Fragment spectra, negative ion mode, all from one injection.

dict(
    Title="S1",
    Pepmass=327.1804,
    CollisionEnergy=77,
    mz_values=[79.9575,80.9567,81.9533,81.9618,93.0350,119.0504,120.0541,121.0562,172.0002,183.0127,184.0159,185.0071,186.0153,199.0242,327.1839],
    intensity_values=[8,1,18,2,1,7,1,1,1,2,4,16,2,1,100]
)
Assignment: Tentative composition C18H29O3S-. The selected precursor is its M+2 isotope peak. Eluted at 0.8 min.

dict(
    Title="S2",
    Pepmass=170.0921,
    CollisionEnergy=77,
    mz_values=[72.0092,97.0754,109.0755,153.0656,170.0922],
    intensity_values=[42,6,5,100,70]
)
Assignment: Losses from the precursor: NH3 to 153.0656. Eluted at 4.3 min.

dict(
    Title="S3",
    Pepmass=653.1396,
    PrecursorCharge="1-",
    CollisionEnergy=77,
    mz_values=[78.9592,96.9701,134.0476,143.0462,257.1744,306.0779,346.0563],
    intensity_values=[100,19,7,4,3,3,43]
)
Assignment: No confident match or formula. Eluted at 11.3 min.

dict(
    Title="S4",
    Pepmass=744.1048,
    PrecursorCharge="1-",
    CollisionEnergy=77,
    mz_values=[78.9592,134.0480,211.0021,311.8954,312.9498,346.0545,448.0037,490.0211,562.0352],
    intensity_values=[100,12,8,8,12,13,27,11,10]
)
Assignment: Unknown. Eluted at 11.4 min.

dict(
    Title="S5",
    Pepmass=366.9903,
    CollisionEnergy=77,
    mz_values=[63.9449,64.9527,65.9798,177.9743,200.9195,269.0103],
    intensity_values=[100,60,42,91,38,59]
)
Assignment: Reads as inorganic or metal-containing ion. Confidence 0.65. Eluted at 12.8 min.

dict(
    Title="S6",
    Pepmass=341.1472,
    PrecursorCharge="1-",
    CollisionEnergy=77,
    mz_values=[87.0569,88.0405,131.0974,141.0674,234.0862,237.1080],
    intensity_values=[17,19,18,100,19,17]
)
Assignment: Candidate ion formulas, none certain: C14H21N4O6- (score 0.29, explains 73%). Eluted at 14.0 min.

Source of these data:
Sample origin: Escherichia coli
MS platform: Thermo Orbitrap Exploris 240
Strain: clinical isolate
Dose: 4x MIC
Material: bacterial cell pellet
Time: 4 h
Data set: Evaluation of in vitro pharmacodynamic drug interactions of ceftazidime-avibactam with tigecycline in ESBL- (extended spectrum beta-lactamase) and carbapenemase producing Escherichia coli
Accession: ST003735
